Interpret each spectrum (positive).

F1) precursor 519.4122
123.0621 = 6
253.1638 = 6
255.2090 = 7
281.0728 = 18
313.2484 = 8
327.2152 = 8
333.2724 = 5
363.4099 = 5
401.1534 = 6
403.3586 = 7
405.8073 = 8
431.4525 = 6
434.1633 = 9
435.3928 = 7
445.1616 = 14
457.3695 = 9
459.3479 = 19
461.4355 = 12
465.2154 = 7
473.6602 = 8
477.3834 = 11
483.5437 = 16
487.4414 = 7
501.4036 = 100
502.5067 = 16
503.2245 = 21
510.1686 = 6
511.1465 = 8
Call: Losses from the precursor: H2O to 501.4036. Candidate ion formulas, none certain: C31H55N2O4+ (score 0.60, explains 40%). Top candidate: [M+H]+ of C31H54N2O4. Under C31H55N2O4+: assigned ions: 501.4036 C31H53N2O3+, 459.3479 C29H47O4+, 457.3695 C30H49O3+, 435.3928 C27H51N2O2+, 403.3586 C27H47O2+, 333.2724 C17H37N2O4+, 313.2484 C17H33N2O3+, 255.2090 C19H27+. Eluted at 5328 s.

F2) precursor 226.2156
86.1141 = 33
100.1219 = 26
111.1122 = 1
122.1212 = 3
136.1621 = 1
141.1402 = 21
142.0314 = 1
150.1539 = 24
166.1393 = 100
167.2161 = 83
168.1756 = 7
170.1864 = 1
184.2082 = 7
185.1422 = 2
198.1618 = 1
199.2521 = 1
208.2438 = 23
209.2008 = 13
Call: Best ion formula, uncertain: C14H28NO+. A better scan would help confirm this. Some main peaks are unassigned, so the spectrum may be mixed. Eluted at 5332 s.

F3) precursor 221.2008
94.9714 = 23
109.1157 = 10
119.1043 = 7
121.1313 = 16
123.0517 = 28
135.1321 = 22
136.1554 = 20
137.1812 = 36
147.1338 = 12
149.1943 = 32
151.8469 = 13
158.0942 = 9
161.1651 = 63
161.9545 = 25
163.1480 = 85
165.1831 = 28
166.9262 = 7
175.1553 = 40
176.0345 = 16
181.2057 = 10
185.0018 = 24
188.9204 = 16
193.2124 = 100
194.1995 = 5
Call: Small ions: 163.1480 C12H19+. Eluted at 5344 s.

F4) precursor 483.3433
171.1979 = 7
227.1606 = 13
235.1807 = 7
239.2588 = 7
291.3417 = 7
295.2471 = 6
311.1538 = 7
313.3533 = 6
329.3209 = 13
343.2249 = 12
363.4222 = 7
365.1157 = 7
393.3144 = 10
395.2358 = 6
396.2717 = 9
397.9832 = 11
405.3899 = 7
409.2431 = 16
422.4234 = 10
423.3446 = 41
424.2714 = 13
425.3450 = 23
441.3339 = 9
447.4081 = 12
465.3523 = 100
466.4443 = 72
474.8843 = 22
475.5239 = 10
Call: Best ion formula, uncertain: C29H48NaO4+. Another ion of the same compound would help confirm this. Eluted at 5347 s.

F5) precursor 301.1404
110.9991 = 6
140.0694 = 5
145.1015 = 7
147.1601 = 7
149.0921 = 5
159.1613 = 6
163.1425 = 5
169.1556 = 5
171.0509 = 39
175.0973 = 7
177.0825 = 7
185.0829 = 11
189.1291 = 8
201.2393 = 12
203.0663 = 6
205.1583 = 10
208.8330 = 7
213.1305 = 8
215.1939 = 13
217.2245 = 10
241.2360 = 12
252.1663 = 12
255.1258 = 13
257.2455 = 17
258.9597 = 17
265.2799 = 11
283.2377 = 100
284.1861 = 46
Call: Small ions: 163.1425 C7H19N2O2+, 147.1601 C6H19N4+, 145.1015 C11H13+. Eluted at 5349 s.

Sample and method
Source: Homo sapiens
Mass spectrometer: LTQ Orbitrap Velos
Treatment: icMERS-CoV infection
Method: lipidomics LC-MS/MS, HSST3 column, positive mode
Material: primary lung fibroblasts
Time: 12 h
Title: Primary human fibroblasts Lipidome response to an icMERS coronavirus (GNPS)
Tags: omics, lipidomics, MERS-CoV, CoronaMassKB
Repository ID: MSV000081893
